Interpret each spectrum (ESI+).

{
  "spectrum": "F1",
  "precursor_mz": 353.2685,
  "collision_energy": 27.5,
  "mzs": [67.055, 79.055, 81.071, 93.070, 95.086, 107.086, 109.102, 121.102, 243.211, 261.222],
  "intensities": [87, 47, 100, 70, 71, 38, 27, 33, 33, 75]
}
A weak lead: MG 18:3, C21H36O4, [M+H]+. Confidence 0.57.
Fragment ions: 67.055 = C5H7+ | 79.055 = C6H7+ | 81.071 = C6H9+ | 93.070 = C7H9+ | 95.086 = C7H11+ | 107.086 = C8H11+ | 109.102 = C8H13+ | 121.102 = C9H13+ | 243.211 = C18H27+ | 261.222 = C18H29O+ (C3H8O3 lost)

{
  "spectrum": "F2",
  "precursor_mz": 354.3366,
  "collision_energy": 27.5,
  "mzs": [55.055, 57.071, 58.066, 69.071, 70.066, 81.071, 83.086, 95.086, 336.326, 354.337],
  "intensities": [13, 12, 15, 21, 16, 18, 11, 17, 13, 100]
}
Likely formula C22H43NO2 ([M+H]+, ion C22H44NO2+). Confidence 0.84.
Fragment ions: 55.055 = C4H7+ | 57.071 = C4H9+ | 58.066 = C3H8N+ | 69.071 = C5H9+ | 70.066 = C4H8N+ | 81.071 = C6H9+ | 83.086 = C6H11+ | 95.086 = C7H11+ | 336.326 = C22H42NO+ (H2O lost) | 354.337 = C22H44NO2+ (precursor)

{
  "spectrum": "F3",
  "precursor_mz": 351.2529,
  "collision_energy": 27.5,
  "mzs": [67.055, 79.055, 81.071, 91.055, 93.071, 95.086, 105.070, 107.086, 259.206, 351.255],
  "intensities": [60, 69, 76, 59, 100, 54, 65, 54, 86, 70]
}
Likely formula C21H34O4 ([M+H]+, ion C21H35O4+). Confidence 0.93.
Fragment ions: 67.055 = C5H7+ | 79.055 = C6H7+ | 81.071 = C6H9+ | 91.055 = C7H7+ | 93.071 = C7H9+ | 95.086 = C7H11+ | 105.070 = C8H9+ | 107.086 = C8H11+ | 259.206 = C18H27O+ (C3H8O3 lost) | 351.255 = C21H35O4+ (precursor)

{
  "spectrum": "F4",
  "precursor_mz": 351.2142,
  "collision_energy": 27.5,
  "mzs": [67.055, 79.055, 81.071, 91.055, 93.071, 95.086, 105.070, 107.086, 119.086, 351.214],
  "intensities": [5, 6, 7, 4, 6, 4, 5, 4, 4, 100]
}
Tentative composition C18H32NaO5+. The call may need more than this one scan. Confidence 0.63.
Fragment ions: 67.055 = C5H7+ | 79.055 = C6H7+ | 81.071 = C6H9+ | 91.055 = C7H7+ | 93.071 = C7H9+ | 95.086 = C7H11+ | 105.070 = C8H9+ | 107.086 = C8H11+ | 119.086 = C9H11+ | 351.214 = C18H32NaO5+ (precursor)

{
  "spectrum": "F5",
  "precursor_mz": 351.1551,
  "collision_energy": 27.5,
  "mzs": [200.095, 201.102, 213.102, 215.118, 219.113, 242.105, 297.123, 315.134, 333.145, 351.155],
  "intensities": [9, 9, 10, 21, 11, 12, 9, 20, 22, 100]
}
Likely formula C17H22N2O6 ([M+H]+, ion C17H23N2O6+). Confidence 0.80.
Fragment ions: 200.095 = C12H12N2O+• | 201.102 = C12H13N2O+ | 213.102 = C13H13N2O+ | 215.118 = C13H15N2O+ | 219.113 = C12H15N2O2+ | 242.105 = C14H14N2O2+• | 297.123 = C17H17N2O3+ (3 H2O lost) | 333.145 = C17H21N2O5+ (H2O lost) | 351.155 = C17H23N2O6+ (precursor)

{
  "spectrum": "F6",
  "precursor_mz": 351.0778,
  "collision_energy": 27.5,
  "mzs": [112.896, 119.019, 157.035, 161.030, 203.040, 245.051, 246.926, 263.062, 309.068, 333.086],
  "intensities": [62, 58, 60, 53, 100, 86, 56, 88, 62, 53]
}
Precursor loses C2H2O to 309.068.

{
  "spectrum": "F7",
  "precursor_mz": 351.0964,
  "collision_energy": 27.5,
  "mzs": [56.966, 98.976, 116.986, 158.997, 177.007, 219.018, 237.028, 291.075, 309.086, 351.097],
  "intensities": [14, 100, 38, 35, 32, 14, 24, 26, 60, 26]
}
Likely calcium adduct ion: CaC12H23O9+. Confidence 0.72.

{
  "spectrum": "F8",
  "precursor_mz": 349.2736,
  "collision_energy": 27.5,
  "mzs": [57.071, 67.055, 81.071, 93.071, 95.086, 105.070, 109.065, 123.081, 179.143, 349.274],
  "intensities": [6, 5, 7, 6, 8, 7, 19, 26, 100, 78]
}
[M+H]+ of C22H36O3; a weak lead is 12,15-Epoxy-13,14-dimethyleicosa-10,12,14-trienoic acid, CCCCCc1oc(C=CCCCCCCCCC(=O)O)c(C)c1C or something close to it. Confidence 0.54.
Fragment ions: 57.071 = C4H9+ | 67.055 = C5H7+ | 81.071 = C6H9+ | 93.071 = C7H9+ | 95.086 = C7H11+ | 105.070 = C8H9+ | 109.065 = C7H9O+ | 123.081 = C8H11O+ | 179.143 = C12H19O+ | 349.274 = C22H37O3+ (precursor)
Structure candidates for C22H36O3 [M+H]+, most likely first: 12,15-Epoxy-13,14-dimethyleicosa-10,12,14-trienoic acid, CCCCCc1oc(C=CCCCCCCCCC(=O)O)c(C)c1C: 54% | something else: 46%

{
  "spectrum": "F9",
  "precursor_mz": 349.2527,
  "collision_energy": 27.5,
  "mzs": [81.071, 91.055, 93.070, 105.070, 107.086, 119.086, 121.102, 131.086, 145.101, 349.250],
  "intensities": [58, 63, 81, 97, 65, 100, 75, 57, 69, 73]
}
Tentative formulas, best first: C25H33O+ (74% of fragment height). Under C25H33O+: main product ions: 145.101 C11H13+, 131.086 C10H11+, 121.102 C9H13+, 119.086 C9H11+, 107.086 C8H11+, 105.070 C8H9+, 93.070 C7H9+, 91.055 C7H7+, 81.071 C6H9+.

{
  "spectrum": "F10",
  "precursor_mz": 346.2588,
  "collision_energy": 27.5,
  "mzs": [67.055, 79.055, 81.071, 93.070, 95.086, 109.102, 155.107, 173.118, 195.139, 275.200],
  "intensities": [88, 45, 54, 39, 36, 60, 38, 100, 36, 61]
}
Likely formula C18H32O5 ([M+NH4]+, ion C18H36NO5+). Likely class: Fatty Acyls. Confidence 0.84.
Fragment ions: 67.055 = C5H7+ | 79.055 = C6H7+ | 81.071 = C6H9+ | 93.070 = C7H9+ | 95.086 = C7H11+ | 109.102 = C8H13+ | 155.107 = C9H15O2+ | 173.118 = C9H17O3+ | 275.200 = C18H27O2+ (H9NO3 lost)

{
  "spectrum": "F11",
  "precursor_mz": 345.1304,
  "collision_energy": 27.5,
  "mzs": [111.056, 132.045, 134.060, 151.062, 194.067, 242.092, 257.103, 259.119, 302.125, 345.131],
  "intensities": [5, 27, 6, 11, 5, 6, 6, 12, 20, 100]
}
Tentative formulas, best first: C15H17N6O4+ (86% of fragment height); C15H25N2O3S2+ (74% of fragment height). The first would be C15H16N6O4 as [M+H]+. Under C15H17N6O4+: fragment formulas: 302.125 C14H16N5O3+, 259.119 C13H15N4O2+, 257.103 C13H13N4O2+, 242.092 C13H12N3O2+, 194.067 C7H8N5O2+, 151.062 C6H7N4O+, 134.060 C8H8NO+, 132.045 C8H6NO+, 111.056 C5H7N2O+. Precursor loses HNCO to 302.125.

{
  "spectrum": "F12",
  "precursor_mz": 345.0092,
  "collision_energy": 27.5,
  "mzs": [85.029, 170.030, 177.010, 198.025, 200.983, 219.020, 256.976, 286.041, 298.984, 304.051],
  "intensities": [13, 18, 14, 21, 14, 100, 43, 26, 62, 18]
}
Likely calcium adduct ion: CaC13H11N3O4S+. Confidence 0.53.

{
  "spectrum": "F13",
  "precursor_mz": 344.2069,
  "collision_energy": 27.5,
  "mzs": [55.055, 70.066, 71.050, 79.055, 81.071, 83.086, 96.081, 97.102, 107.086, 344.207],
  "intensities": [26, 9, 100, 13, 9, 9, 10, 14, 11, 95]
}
Tentative composition C17H30NO6+. Confidence 0.83.
Fragment ions: 55.055 = C4H7+ | 70.066 = C4H8N+ | 71.050 = C4H7O+ | 79.055 = C6H7+ | 81.071 = C6H9+ | 83.086 = C6H11+ | 96.081 = C6H10N+ | 97.102 = C7H13+ | 107.086 = C8H11+ | 344.207 = C17H30NO6+ (precursor)

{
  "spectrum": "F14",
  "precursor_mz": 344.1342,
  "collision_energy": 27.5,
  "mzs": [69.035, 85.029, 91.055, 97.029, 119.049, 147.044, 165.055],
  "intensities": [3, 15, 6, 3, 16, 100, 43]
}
[M+NH4]+ of C15H18O8; a weak lead is Coumaroyl Hexoside, O=C(C=Cc1ccc(O)cc1)OC1OC(CO)C(O)C(O)C1O or something close to it. Likely class: Cinnamic acids and derivatives. Confidence 0.55.
Fragment ions: 85.029 = C4H5O2+ | 91.055 = C7H7+ | 119.049 = C8H7O+ | 147.044 = C9H7O2+ | 165.055 = C9H9O3+
Structure candidates for C15H18O8 [M+NH4]+, most likely first: Coumaroyl Hexoside, O=C(C=Cc1ccc(O)cc1)OC1OC(CO)C(O)C(O)C1O: 55% | O=C(C=Cc1ccccc1O)OC1OC(CO)C(O)C(O)C1O: 5% | O=C(C=Cc1ccc(O)cc1)OCC1OC(O)C(O)C(O)C1O: 4% | O=C(O)C=Cc1ccc(OC2OC(CO)C(O)C(O)C2O)cc1: 4% | something else: 32%

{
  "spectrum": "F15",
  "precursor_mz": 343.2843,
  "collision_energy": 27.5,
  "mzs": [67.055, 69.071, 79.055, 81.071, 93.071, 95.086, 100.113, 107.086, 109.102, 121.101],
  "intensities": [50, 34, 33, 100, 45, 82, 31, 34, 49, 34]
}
Fragments with one fitting formula: 121.101 C9H13+, 109.102 C8H13+, 107.086 C8H11+, 100.113 C6H14N+, 95.086 C7H11+.

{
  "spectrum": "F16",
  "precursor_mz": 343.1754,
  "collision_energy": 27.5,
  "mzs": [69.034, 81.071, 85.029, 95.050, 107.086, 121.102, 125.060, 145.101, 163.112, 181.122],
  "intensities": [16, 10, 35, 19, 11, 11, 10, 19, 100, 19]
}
Likely formula C17H26O7 ([M+H]+, ion C17H27O7+). Confidence 0.75.
Fragment ions: 69.034 = C4H5O+ | 81.071 = C6H9+ | 85.029 = C4H5O2+ | 95.050 = C6H7O+ | 107.086 = C8H11+ | 121.102 = C9H13+ | 125.060 = C7H9O2+ | 145.101 = C11H13+ | 163.112 = C11H15O+ | 181.122 = C11H17O2+
Structure candidates for C17H26O7 [M+H]+, most likely first: Jasmolone glucoside, CCC=CCC1=C(C)C(OC2OC(CO)C(O)C(O)C2O)CC1=O: 13% | something else: 87%

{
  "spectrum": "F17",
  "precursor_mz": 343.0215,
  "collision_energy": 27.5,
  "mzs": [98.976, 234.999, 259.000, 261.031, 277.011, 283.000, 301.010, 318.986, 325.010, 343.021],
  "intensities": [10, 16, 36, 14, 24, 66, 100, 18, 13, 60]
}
Likely metal adduct ion. Confidence 0.54.

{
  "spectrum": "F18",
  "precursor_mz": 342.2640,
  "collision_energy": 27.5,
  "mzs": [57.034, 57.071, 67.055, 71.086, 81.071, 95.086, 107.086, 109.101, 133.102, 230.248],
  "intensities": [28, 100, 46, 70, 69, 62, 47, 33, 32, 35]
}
Tentative composition C19H36NO4+. Confidence 0.80.
Fragment ions: 57.034 = C3H5O+ | 57.071 = C4H9+ | 67.055 = C5H7+ | 71.086 = C5H11+ | 81.071 = C6H9+ | 95.086 = C7H11+ | 107.086 = C8H11+ | 109.101 = C8H13+ | 133.102 = C10H13+ | 230.248 = C14H32NO+

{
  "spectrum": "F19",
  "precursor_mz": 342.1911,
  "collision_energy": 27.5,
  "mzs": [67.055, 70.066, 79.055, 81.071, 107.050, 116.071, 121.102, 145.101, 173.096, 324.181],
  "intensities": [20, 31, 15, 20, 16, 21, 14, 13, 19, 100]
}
Likely formula C17H27NO6 ([M+H]+, ion C17H28NO6+). Confidence 0.86.
Fragment ions: 67.055 = C5H7+ | 70.066 = C4H8N+ | 79.055 = C6H7+ | 81.071 = C6H9+ | 107.050 = C7H7O+ | 116.071 = C5H10NO2+ | 121.102 = C9H13+ | 145.101 = C11H13+ | 173.096 = C12H13O+ | 324.181 = C17H26NO5+ (H2O lost)

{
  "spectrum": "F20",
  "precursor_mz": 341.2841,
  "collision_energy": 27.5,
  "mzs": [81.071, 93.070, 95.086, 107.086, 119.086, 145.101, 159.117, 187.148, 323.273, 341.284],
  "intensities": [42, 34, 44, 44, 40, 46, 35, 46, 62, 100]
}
Tentative composition C24H37O+. The call may need more than this one scan. Confidence 0.56.
Fragment ions: 81.071 = C6H9+ | 93.070 = C7H9+ | 95.086 = C7H11+ | 107.086 = C8H11+ | 119.086 = C9H11+ | 145.101 = C11H13+ | 159.117 = C12H15+ | 187.148 = C14H19+ | 323.273 = C24H35+ (H2O lost) | 341.284 = C24H37O+ (precursor)

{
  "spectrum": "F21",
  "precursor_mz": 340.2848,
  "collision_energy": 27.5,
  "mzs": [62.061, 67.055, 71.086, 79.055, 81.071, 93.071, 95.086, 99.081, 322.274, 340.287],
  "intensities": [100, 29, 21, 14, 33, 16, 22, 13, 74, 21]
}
Likely formula C20H37NO3 ([M+H]+, ion C20H38NO3+). Confidence 0.91.
Fragment ions: 62.061 = C2H8NO+ | 67.055 = C5H7+ | 71.086 = C5H11+ | 79.055 = C6H7+ | 81.071 = C6H9+ | 93.071 = C7H9+ | 95.086 = C7H11+ | 99.081 = C6H11O+ | 322.274 = C20H36NO2+ (H2O lost) | 340.287 = C20H38NO3+ (precursor)

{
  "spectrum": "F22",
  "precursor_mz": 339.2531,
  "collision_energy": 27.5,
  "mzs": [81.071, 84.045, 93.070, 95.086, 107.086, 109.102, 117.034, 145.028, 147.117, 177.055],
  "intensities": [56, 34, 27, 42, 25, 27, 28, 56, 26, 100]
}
The ion is C20H35O4+. Confidence 0.99.
Fragment ions: 81.071 = C6H9+ | 93.070 = C7H9+ | 95.086 = C7H11+ | 107.086 = C8H11+ | 109.102 = C8H13+ | 117.034 = C8H5O+ | 147.117 = C11H15+

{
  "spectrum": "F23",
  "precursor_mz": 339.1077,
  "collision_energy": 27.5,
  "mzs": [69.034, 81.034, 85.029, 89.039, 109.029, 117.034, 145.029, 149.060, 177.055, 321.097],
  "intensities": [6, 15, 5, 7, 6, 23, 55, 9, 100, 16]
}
[M+H-H2O]+ of C16H20O9; a weak lead is HY-N2723, COc1cc(C=CC(=O)OCC2OC(O)C(O)C(O)C2O)ccc1O or something close to it. Likely class: Cinnamic acids and derivatives. Confidence 0.51.
Fragment ions: 69.034 = C4H5O+ | 81.034 = C5H5O+ | 85.029 = C4H5O2+ | 89.039 = C7H5+ | 109.029 = C6H5O2+ | 117.034 = C8H5O+ | 145.029 = C9H5O2+ | 149.060 = C9H9O2+ | 177.055 = C10H9O3+ | 321.097 = C16H17O7+ (H2O lost)
Structure candidates for C16H20O9 [M+H-H2O]+, most likely first: HY-N2723, COc1cc(C=CC(=O)OCC2OC(O)C(O)C(O)C2O)ccc1O: 19% | Feruloyl Hexoside, COc1cc(C=CC(=O)OC2OC(CO)C(O)C(O)C2O)ccc1O: 14% | something else: 67%

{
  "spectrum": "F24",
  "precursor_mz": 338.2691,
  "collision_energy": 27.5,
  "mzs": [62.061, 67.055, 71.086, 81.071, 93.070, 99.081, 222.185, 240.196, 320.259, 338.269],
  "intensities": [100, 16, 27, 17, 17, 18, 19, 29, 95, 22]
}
Probably NAE 18:3;O, C20H35NO3, as [M+H]+. Confidence 0.81.
Fragment ions: 62.061 = C2H8NO+ | 67.055 = C5H7+ | 71.086 = C5H11+ | 81.071 = C6H9+ | 93.070 = C7H9+ | 99.081 = C6H11O+ | 222.185 = C14H24NO+ | 240.196 = C14H26NO2+ (C6H10O lost) | 320.259 = C20H34NO2+ (H2O lost) | 338.269 = C20H36NO3+ (precursor)

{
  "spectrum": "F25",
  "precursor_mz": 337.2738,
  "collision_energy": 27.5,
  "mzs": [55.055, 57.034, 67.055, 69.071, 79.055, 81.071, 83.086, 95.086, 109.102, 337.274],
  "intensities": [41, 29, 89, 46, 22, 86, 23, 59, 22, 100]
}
Probably MG 18:2, C21H38O4, as [M+H-H2O]+. Confidence 0.70.
Fragment ions: 55.055 = C4H7+ | 57.034 = C3H5O+ | 67.055 = C5H7+ | 69.071 = C5H9+ | 79.055 = C6H7+ | 81.071 = C6H9+ | 83.086 = C6H11+ | 95.086 = C7H11+ | 109.102 = C8H13+ | 337.274 = C21H37O3+ (precursor)

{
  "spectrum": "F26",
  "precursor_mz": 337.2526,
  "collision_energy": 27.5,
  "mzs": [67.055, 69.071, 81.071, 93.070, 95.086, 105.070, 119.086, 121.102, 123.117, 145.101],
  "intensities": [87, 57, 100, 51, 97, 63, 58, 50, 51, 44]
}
Tentative composition C24H33O+. Confidence 0.73.
Fragment ions: 67.055 = C5H7+ | 69.071 = C5H9+ | 81.071 = C6H9+ | 93.070 = C7H9+ | 95.086 = C7H11+ | 105.070 = C8H9+ | 119.086 = C9H11+ | 121.102 = C9H13+ | 123.117 = C9H15+ | 145.101 = C11H13+

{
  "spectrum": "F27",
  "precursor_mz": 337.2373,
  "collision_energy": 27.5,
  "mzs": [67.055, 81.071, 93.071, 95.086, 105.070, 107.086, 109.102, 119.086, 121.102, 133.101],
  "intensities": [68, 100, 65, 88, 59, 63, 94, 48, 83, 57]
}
Likely formula C20H32O4 ([M+H]+, ion C20H33O4+). Likely class: Prenol lipids. Confidence 0.87.
Fragment ions: 67.055 = C5H7+ | 81.071 = C6H9+ | 93.071 = C7H9+ | 95.086 = C7H11+ | 105.070 = C8H9+ | 107.086 = C8H11+ | 109.102 = C8H13+ | 119.086 = C9H11+ | 121.102 = C9H13+ | 133.101 = C10H13+

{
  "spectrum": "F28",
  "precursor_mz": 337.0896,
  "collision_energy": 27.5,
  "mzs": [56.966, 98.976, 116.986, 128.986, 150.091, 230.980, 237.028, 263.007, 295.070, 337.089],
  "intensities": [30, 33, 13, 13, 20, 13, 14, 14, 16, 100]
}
Likely calcium adduct ion: CaC8H22N2O8Na+. Confidence 0.64.

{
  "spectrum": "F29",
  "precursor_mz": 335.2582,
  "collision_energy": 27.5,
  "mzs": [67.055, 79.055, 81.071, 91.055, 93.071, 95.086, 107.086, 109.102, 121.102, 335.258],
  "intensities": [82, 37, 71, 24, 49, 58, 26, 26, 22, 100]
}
A weak lead: MG 18:3, C21H36O4, [M+H-H2O]+. Confidence 0.60.
Fragment ions: 67.055 = C5H7+ | 79.055 = C6H7+ | 81.071 = C6H9+ | 91.055 = C7H7+ | 93.071 = C7H9+ | 95.086 = C7H11+ | 107.086 = C8H11+ | 109.102 = C8H13+ | 121.102 = C9H13+ | 335.258 = C21H35O3+ (precursor)

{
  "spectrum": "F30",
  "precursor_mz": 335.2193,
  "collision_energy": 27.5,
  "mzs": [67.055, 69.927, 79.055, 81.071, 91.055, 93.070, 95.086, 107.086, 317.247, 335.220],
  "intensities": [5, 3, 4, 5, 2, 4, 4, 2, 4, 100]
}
Likely formula C18H32O4 ([M+Na]+, ion C18H32NaO4+). Confidence 0.73.
Fragment ions: 67.055 = C5H7+ | 79.055 = C6H7+ | 81.071 = C6H9+ | 91.055 = C7H7+ | 93.070 = C7H9+ | 95.086 = C7H11+ | 107.086 = C8H11+ | 335.220 = C18H32NaO4+ (precursor)

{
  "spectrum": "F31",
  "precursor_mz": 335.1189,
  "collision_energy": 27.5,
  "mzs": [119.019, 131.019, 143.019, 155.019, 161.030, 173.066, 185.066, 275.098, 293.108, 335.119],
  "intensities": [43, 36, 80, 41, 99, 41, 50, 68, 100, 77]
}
Precursor loses C2H2O to 293.108, C2H4O2 to 275.098, C6H10O5 to 173.066.

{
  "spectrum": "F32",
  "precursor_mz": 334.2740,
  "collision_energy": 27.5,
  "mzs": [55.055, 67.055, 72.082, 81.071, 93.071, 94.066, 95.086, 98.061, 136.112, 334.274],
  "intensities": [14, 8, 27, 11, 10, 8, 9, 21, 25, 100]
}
Tentative composition C21H36NO2+. Confidence 0.81.
Fragment ions: 55.055 = C4H7+ | 67.055 = C5H7+ | 72.082 = C4H10N+ | 81.071 = C6H9+ | 93.071 = C7H9+ | 94.066 = C6H8N+ | 95.086 = C7H11+ | 98.061 = C5H8NO+ | 136.112 = C9H14N+ | 334.274 = C21H36NO2+ (precursor)

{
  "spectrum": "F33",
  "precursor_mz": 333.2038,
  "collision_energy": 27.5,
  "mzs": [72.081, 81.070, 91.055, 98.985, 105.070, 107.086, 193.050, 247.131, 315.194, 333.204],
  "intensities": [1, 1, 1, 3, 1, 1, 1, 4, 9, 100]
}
Tentative composition C18H30NaO4+. The call may need more than this one scan. Confidence 0.68.
Fragment ions: 81.070 = C6H9+ | 91.055 = C7H7+ | 105.070 = C8H9+ | 107.086 = C8H11+ | 247.131 = C13H20NaO3+ (C5H10O lost) | 315.194 = C18H28NaO3+ (H2O lost) | 333.204 = C18H30NaO4+ (precursor)

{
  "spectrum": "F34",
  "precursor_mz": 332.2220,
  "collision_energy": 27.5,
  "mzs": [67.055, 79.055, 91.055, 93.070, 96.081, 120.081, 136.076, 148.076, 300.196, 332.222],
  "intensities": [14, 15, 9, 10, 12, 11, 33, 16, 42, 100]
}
Tentative composition C20H30NO3+. Confidence 0.86.
Fragment ions: 67.055 = C5H7+ | 79.055 = C6H7+ | 91.055 = C7H7+ | 93.070 = C7H9+ | 96.081 = C6H10N+ | 120.081 = C8H10N+ | 136.076 = C8H10NO+ | 148.076 = C9H10NO+ | 300.196 = C19H26NO2+ (CH4O lost) | 332.222 = C20H30NO3+ (precursor)

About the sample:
Organism listed for the study: Pterocarpus macrocarpus
Acquired on: Q Exactive
Data set: Reference metabolome of Pterocarpus macrocarpus, several tissues, redundant spectra removed
